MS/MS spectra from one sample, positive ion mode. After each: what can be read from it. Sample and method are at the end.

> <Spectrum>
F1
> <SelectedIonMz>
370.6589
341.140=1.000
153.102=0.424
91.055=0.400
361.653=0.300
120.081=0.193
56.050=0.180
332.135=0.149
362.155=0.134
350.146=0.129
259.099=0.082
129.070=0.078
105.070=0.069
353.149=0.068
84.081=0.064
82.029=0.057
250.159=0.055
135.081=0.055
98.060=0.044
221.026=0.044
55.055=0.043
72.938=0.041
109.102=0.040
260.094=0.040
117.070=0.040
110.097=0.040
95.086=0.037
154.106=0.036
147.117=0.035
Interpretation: Small ions: 135.081 C9H11O+, 129.070 C10H9+, 120.081 C8H10N+, 105.070 C8H9+, 91.055 C7H7+, 84.081 C5H10N+, 82.029 C4H4NO+. No formula scored well. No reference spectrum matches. RT = 528 s

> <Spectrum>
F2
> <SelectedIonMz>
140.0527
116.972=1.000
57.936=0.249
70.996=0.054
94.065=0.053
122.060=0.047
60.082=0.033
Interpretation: Composition C7H10NS+; not identified further. May be an in-source fragment. Much of the strong signal is not assigned to this ion. RT = 569 s

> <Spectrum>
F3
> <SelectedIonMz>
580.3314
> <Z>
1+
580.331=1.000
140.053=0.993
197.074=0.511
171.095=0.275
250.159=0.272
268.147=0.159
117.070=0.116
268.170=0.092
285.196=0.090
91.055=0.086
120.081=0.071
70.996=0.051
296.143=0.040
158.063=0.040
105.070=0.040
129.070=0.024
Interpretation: Tentatively CC(C)c1nc(CN(C)C(=O)NC(C(=O)NC(Cc2ccccc2)CC(O)C(N)Cc2ccccc2)C(C)C)cs1 or a related isomer (C32H45N5O3S, [M+H]+). Estimated probability 0.53. RT = 570 s.
Chance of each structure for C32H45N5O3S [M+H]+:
- CC(C)c1nc(CN(C)C(=O)NC(C(=O)NC(Cc2ccccc2)CC(O)C(N)Cc2ccccc2)C(C)C)cs1 (0.40)
- CC(C)c1nc(CN(C)C(=O)NC(C(=O)NC(Cc2ccccc2)C(O)CC(N)Cc2ccccc2)C(C)C)cs1 (0.16)
- something else (0.44)
Peak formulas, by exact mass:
- m/z 580.331 precursor
- m/z 268.147 C18H20O2+•
- m/z 250.159 C10H24N3O2S+
- m/z 197.074 C9H13N2OS+
- m/z 171.095 C8H15N2S+
- m/z 158.063 C7H12NOS+
- m/z 140.053 C7H10NS+
- m/z 120.081 C8H10N+
- m/z 117.070 C9H9+
- m/z 91.055 C7H7+
- m/z 70.996 C3H3S+

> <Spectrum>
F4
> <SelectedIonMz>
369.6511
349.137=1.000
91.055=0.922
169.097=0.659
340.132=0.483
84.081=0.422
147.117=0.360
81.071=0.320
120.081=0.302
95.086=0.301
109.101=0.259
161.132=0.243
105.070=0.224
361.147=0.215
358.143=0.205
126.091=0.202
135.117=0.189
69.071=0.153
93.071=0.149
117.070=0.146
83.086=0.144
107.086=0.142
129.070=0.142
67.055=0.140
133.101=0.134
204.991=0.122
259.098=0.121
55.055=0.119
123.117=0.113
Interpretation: Small ions: 135.117 C10H15+, 133.101 C10H13+, 129.070 C10H9+, 126.091 C7H12NO+, 123.117 C9H15+, 120.081 C8H10N+, 117.070 C9H9+, 109.101 C8H13+, 107.086 C8H11+, 105.070 C8H9+, 95.086 C7H11+, 93.071 C7H9+, 91.055 C7H7+, 84.081 C5H10N+, 83.086 C6H11+, 81.071 C6H9+, 69.071 C5H9+, 67.055 C5H7+, 55.055 C4H7+. No formula scored well. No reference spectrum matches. RT = 565 s

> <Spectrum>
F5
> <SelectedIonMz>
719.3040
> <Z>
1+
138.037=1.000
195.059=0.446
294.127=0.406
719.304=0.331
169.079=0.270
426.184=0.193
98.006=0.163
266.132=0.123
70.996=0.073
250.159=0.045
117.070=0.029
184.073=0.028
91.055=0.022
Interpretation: Tentatively CC(C)C(NC(=O)N(C)Cc1csc(C2CC2)n1)C(=O)NC(Cc1ccccc1)CC(O)C(Cc1ccccc1)NC(=O)OCc1cncs1 or a related isomer (C37H46N6O5S2, [M+H]+). Estimated probability 0.52. RT = 573 s.
Chance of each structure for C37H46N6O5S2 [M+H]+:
- CC(C)C(NC(=O)N(C)Cc1csc(C2CC2)n1)C(=O)NC(Cc1ccccc1)CC(O)C(Cc1ccccc1)NC(=O)OCc1cncs1 (0.31)
- C=C(C)c1nc(CN(C)C(=O)NC(C(=O)NC(Cc2ccccc2)CC(O)C(Cc2ccccc2)NC(=O)OCc2cncs2)C(C)C)cs1 (0.09)
- CC(C)C(NC(=O)N(C)Cc1csc(C2CC2)n1)C(=O)NC(Cc1ccccc1)C(O)CC(Cc1ccccc1)NC(=O)OCc1cncs1 (0.03)
- something else (0.57)
Peak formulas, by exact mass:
- m/z 719.304 precursor
- m/z 250.159 C10H24N3O2S+
- m/z 195.059 C9H11N2OS+
- m/z 169.079 C8H13N2S+
- m/z 138.037 C7H8NS+
- m/z 98.006 C4H4NS+
- m/z 70.996 C3H3S+

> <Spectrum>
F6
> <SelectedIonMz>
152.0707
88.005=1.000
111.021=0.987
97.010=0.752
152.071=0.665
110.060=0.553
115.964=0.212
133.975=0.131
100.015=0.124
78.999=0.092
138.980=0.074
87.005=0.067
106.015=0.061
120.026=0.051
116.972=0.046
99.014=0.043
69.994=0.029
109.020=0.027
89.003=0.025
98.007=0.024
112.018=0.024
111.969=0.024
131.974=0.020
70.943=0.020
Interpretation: Composition C8H10NO2+; not identified further. Much of the strong signal is not assigned to this ion. RT = 585 s

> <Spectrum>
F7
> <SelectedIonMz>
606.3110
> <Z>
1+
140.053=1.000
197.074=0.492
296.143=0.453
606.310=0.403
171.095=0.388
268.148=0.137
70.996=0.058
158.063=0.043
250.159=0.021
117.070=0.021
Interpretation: [M+H]+ of C33H43N5O4S, probably CC(C)c1nc(CN(C)C(=O)NC(C(=O)NC(Cc2ccccc2)CC2OC(=O)NC2Cc2ccccc2)C(C)C)cs1. Likely class: Carboxylic acids and derivatives. Estimated probability 0.74. RT = 578 s.
Chance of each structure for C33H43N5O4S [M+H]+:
- CC(C)c1nc(CN(C)C(=O)NC(C(=O)NC(Cc2ccccc2)CC2OC(=O)NC2Cc2ccccc2)C(C)C)cs1 (0.74)
- something else (0.26)
Peak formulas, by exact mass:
- m/z 606.310 precursor
- m/z 296.143 C19H20O3+•
- m/z 268.148 C18H20O2+•
- m/z 197.074 C9H13N2OS+
- m/z 171.095 C8H15N2S+
- m/z 158.063 C7H12NOS+
- m/z 140.053 C7H10NS+
- m/z 70.996 C3H3S+

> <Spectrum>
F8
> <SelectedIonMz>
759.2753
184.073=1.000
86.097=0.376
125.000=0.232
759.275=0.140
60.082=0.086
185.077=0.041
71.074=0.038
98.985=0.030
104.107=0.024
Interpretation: Small ions: 86.097 C5H12N+, 60.082 C3H10N+. No formula scored well. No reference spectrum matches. RT = 568 s

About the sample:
Organism or sample type: Homo sapiens
Study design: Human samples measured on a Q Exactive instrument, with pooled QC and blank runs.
Method: Q Exactive
Dataset: data grenoble-08-06-2020-blabla
